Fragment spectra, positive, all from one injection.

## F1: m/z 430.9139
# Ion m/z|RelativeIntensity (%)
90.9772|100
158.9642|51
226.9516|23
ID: Likely salt cluster ion: C6H6O12Na7+. Observed at 708 s.

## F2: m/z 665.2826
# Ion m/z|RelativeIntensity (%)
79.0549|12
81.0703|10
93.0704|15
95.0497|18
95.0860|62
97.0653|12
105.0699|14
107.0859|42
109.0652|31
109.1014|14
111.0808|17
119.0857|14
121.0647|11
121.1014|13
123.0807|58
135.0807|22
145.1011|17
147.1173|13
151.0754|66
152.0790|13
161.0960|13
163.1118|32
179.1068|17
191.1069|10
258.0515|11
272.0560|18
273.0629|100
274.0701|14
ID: Fragments with one fitting formula: 163.1118 C11H15O+, 161.0960 C11H13O+, 147.1173 C11H15+, 145.1011 C11H13+, 135.0807 C9H11O+, 123.0807 C8H11O+, 121.1014 C9H13+, 121.0647 C8H9O+, 119.0857 C9H11+, 111.0808 C7H11O+, 109.1014 C8H13+, 109.0652 C7H9O+, 107.0859 C8H11+, 105.0699 C8H9+, 97.0653 C6H9O+, 95.0860 C7H11+, 95.0497 C6H7O+, 93.0704 C7H9+, 81.0703 C6H9+. Observed at 705 s.

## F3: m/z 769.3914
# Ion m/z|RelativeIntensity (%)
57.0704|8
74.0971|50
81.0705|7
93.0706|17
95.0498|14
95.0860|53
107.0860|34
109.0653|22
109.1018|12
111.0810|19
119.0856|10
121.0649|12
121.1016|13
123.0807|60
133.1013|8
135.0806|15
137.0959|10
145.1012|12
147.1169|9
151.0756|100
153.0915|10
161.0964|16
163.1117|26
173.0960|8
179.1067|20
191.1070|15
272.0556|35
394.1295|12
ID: Tentatively CCCNCc1c2c(O)c3c(O)c(C)c4c(c3c1O)C(=O)C(C)(OC=CC(OC)C(C)C(OC(C)=O)C(C)C(O)C(C)C(O)C(C)C=CC=C(C)C(=O)N2)O4 or a related isomer (C41H56N2O12, [M+H]+). Observed at 698 s.
Chance of each structure for C41H56N2O12 [M+H]+: 29% CCN(CC)C(=O)COc1cc2c(O)c3c(O)c(C)c4c(c13)C(=O)C(C)(OC=CC(OC)C(C)C(O)C(C)C(O)C(C)C(O)C(C)C=CC=C(C)C(=O)N2)O4; 7% CCCNCc1c2c(O)c3c(O)c(C)c4c(c3c1O)C(=O)C(C)(OC=CC(OC)C(C)C(OC(C)=O)C(C)C(O)C(C)C(O)C(C)C=CC=C(C)C(=O)N2)O4; 64% none of these
Peak formulas, by exact mass: 394.1295 = C22H20NO6+; 272.0556 = C14H10NO5+; 191.1070 = C12H15O2+; 179.1067 = C11H15O2+; 173.0960 = C12H13O+; 163.1117 = C11H15O+; 161.0964 = C11H13O+; 153.0915 = C9H13O2+; 151.0756 = C9H11O2+; 147.1169 = C11H15+; 145.1012 = C11H13+; 137.0959 = C9H13O+; 135.0806 = C9H11O+; 133.1013 = C10H13+; 123.0807 = C8H11O+; 121.1016 = C9H13+; 121.0649 = C8H9O+; 119.0856 = C9H11+; 111.0810 = C7H11O+; 109.1018 = C8H13+; 109.0653 = C7H9O+; 107.0860 = C8H11+; 95.0860 = C7H11+; 95.0498 = C6H7O+; 93.0706 = C7H9+; 81.0705 = C6H9+; 74.0971 = C4H12N+; 57.0704 = C4H9+

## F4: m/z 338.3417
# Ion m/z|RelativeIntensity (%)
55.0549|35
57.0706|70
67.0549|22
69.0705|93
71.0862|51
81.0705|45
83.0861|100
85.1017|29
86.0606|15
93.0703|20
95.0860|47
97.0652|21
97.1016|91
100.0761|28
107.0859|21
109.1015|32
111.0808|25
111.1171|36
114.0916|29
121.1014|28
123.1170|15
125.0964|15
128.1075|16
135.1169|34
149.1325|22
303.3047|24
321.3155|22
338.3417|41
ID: Ion C22H44NO+, likely [M+H]+ of C22H43NO; structure open. Likely class: Fatty Acyls. Observed at 705 s.
Peak formulas, by exact mass: 338.3417 = precursor; 321.3155 = C22H41O+ (NH3 lost); 303.3047 = C22H39+ (H2O + NH3 lost); 149.1325 = C11H17+; 135.1169 = C10H15+; 128.1075 = C7H14NO+; 125.0964 = C8H13O+; 123.1170 = C9H15+; 121.1014 = C9H13+; 114.0916 = C6H12NO+; 111.1171 = C8H15+; 111.0808 = C7H11O+; 109.1015 = C8H13+; 107.0859 = C8H11+; 100.0761 = C5H10NO+; 97.1016 = C7H13+; 97.0652 = C6H9O+; 95.0860 = C7H11+; 93.0703 = C7H9+; 86.0606 = C4H8NO+; 85.1017 = C6H13+; 83.0861 = C6H11+; 81.0705 = C6H9+; 71.0862 = C5H11+; 69.0705 = C5H9+; 67.0549 = C5H7+; 57.0706 = C4H9+; 55.0549 = C4H7+

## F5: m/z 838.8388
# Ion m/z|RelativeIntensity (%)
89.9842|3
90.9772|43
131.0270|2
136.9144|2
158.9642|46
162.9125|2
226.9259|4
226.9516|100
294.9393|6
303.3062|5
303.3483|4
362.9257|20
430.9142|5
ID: Likely salt cluster ion: C12H8O20F6Na11+. This scan alone may not settle the call. Observed at 708 s.

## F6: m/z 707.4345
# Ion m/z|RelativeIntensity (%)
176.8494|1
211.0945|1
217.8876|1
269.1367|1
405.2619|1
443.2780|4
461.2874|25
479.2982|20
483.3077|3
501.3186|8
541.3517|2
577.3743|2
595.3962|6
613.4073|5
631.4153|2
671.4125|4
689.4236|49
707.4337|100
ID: Ion C37H64NaO11+, likely [M+Na]+ of C37H64O11; structure open. Likely class: Fatty Acyls. Observed at 708 s.
Chance of each structure for C37H64O11 [M+Na]+: 24% CCC(C(=O)O)C(OC)C(C)C1OC2(CCC(C)(C3CCC(CC)(C4OC(C5OC(O)(CO)C(C)CC5C)CC4C)O3)O2)CC(O)C1C; 6% CCC1(C2OC(C3OC(O)(CO)C(C)CC3C)CC2C)CCC(C2(C)CCC3(CC(O)C(C)C(C(C)C(CCCC(=O)O)OC)O3)O2)O1; 6% CCC1(C2OC(C3OC(O)(CO)C(C)CC3C)CC2C)CCC(C2(C)CCC3(CC(O)C(C)C(C(C)C(OC)C(C)C(=O)OC)O3)O2)O1; 5% CCC1(C2CCC(CC)(C3OC(C4OC(O)(CO)C(C)CC4C)CC3C)O2)CCC2(CC(O)C(C)C(C(C)C(OC)C(C)C(=O)O)O2)O1; 4% Kijimicin, CCC(O)C1(C)CC(C)C(O)(C2CC(C)C(C3(C)CCC(C4CCC5(O4)OC(C(C)C(OC)C(C)C(=O)O)C(C)C(OC)C5C)O3)O2)O1; 55% none of these
Peak formulas, by exact mass: 707.4337 = precursor; 689.4236 = C37H62NaO10+ (H2O lost); 613.4073 = C35H58NaO7+ (C2H6O4 lost); 541.3517 = C31H50NaO6+; 501.3186 = C28H46NaO6+; 483.3077 = C28H44NaO5+; 479.2982 = C25H44NaO7+; 461.2874 = C25H42NaO6+; 443.2780 = C25H40NaO5+

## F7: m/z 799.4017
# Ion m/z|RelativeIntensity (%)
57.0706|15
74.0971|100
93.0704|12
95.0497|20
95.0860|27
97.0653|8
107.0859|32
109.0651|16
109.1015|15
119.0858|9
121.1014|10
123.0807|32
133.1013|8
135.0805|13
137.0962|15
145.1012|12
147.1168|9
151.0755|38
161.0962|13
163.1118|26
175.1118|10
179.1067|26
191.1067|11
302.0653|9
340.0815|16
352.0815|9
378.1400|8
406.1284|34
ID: Best ion formula, uncertain: C42H59N2O13+. Observed at 695 s.
Peak formulas, by exact mass: 406.1284 = C23H20NO6+; 378.1400 = C15H24NO10+; 352.0815 = C19H14NO6+; 340.0815 = C18H14NO6+; 191.1067 = C12H15O2+; 179.1067 = C11H15O2+; 175.1118 = C12H15O+; 163.1118 = C11H15O+; 161.0962 = C11H13O+; 151.0755 = C9H11O2+; 147.1168 = C11H15+; 145.1012 = C11H13+; 137.0962 = C9H13O+; 135.0805 = C9H11O+; 133.1013 = C10H13+; 123.0807 = C8H11O+; 121.1014 = C9H13+; 119.0858 = C9H11+; 109.1015 = C8H13+; 109.0651 = C7H9O+; 107.0859 = C8H11+; 97.0653 = C6H9O+; 95.0860 = C7H11+; 95.0497 = C6H7O+; 93.0704 = C7H9+; 74.0971 = C4H12N+; 57.0706 = C4H9+

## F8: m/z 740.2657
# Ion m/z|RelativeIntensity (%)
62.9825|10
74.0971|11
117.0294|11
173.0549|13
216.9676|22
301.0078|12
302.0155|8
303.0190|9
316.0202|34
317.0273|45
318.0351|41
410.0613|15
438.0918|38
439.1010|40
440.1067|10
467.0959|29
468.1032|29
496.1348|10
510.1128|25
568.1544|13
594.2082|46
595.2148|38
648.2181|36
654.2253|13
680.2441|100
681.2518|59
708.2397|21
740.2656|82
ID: Neutral losses: CH4O to 708.2397, C2H4O2 to 680.2441, C6H10O4 to 594.2082. Observed at 707 s.

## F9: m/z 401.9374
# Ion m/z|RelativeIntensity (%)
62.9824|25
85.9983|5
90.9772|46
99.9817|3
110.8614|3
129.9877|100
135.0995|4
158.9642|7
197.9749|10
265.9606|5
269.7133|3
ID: Reads as inorganic or metal-containing ion. Observed at 701 s.

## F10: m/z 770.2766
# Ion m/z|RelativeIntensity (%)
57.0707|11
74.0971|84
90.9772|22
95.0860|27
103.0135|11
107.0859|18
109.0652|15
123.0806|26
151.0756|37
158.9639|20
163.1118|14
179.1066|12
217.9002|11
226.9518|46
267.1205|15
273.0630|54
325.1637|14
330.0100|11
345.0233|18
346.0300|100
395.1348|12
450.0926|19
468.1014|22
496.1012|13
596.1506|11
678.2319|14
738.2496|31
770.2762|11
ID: Fragments with one fitting formula: 163.1118 C11H15O+, 151.0756 C9H11O2+, 123.0806 C8H11O+, 109.0652 C7H9O+, 107.0859 C8H11+, 95.0860 C7H11+. Observed at 696 s.

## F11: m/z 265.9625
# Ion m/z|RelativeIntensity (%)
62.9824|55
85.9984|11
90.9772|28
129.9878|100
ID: Reads as inorganic or metal-containing ion. Observed at 693 s.

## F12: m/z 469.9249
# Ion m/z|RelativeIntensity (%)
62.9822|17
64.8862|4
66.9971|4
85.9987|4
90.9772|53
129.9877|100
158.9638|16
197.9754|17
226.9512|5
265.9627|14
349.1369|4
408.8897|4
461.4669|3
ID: Reads as inorganic or metal-containing ion. Observed at 705 s.

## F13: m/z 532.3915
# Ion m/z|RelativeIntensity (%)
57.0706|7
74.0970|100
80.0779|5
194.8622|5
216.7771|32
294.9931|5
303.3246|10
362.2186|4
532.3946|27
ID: Best ion formula, uncertain: C32H55NO3P+. This scan alone may not settle the call. Observed at 687 s.
Peak formulas, by exact mass: 532.3946 = precursor; 57.0706 = C4H9+

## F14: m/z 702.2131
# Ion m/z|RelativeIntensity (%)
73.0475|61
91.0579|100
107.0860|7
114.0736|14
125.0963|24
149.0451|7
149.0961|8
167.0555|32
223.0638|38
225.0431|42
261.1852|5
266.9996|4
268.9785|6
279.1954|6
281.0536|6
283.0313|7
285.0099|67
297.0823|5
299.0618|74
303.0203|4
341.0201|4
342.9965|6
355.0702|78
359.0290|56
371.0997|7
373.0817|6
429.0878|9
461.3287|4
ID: Reads as siloxane background ion. Observed at 688 s.

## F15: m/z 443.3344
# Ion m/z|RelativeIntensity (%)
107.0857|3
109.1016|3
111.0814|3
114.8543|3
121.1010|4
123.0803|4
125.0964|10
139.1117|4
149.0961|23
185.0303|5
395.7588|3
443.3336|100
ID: Fragments with one fitting formula: 149.0961 C10H13O+, 139.1117 C9H15O+, 125.0964 C8H13O+, 123.0803 C8H11O+, 121.1010 C9H13+, 109.1016 C8H13+, 107.0857 C8H11+. Observed at 690 s.

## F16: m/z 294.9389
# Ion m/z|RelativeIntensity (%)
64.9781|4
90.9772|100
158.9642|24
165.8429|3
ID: Reads as inorganic or metal-containing ion. Observed at 701 s.

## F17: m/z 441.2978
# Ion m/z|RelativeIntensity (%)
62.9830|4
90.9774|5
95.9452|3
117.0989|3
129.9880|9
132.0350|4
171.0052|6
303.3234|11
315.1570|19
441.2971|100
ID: Best ion formula, uncertain: C26H42NaO4+. This scan alone may not settle the call. Observed at 703 s.

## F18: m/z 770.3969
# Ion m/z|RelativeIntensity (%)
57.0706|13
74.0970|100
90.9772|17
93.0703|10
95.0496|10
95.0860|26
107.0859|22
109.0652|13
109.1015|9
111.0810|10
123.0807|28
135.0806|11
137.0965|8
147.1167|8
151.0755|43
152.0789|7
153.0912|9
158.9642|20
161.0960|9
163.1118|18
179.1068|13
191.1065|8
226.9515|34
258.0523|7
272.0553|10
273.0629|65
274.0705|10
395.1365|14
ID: Fragments with one fitting formula: 163.1118 C11H15O+, 161.0960 C11H13O+, 153.0912 C9H13O2+, 147.1167 C11H15+, 137.0965 C9H13O+, 135.0806 C9H11O+, 123.0807 C8H11O+, 111.0810 C7H11O+, 109.1015 C8H13+, 109.0652 C7H9O+, 107.0859 C8H11+, 95.0860 C7H11+, 95.0496 C6H7O+, 93.0703 C7H9+. Observed at 705 s.

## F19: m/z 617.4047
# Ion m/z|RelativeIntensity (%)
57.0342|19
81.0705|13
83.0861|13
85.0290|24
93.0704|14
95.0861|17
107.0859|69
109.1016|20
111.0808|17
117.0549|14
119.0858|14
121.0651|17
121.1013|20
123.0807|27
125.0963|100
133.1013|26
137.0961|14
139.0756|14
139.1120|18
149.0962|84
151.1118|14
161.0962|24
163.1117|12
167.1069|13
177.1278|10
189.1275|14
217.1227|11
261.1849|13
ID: Best ion formula, uncertain: C36H57O8+. Observed at 687 s.
Peak formulas, by exact mass: 261.1849 = C17H25O2+; 217.1227 = C14H17O2+; 189.1275 = C13H17O+; 177.1278 = C12H17O+; 167.1069 = C10H15O2+; 163.1117 = C11H15O+; 161.0962 = C11H13O+; 151.1118 = C10H15O+; 149.0962 = C10H13O+; 139.1120 = C9H15O+; 139.0756 = C8H11O2+; 137.0961 = C9H13O+; 133.1013 = C10H13+; 125.0963 = C8H13O+; 123.0807 = C8H11O+; 121.1013 = C9H13+; 121.0651 = C8H9O+; 119.0858 = C9H11+; 117.0549 = C5H9O3+; 111.0808 = C7H11O+; 109.1016 = C8H13+; 107.0859 = C8H11+; 95.0861 = C7H11+; 93.0704 = C7H9+; 85.0290 = C4H5O2+; 83.0861 = C6H11+; 81.0705 = C6H9+; 57.0342 = C3H5O+

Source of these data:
MS platform: Q Exactive HF
Preparation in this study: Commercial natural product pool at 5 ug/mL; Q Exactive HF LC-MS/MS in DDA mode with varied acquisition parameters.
Dose: 5 ug/mL
Material: commercial natural products pool
Method: DDA, Top 3
Data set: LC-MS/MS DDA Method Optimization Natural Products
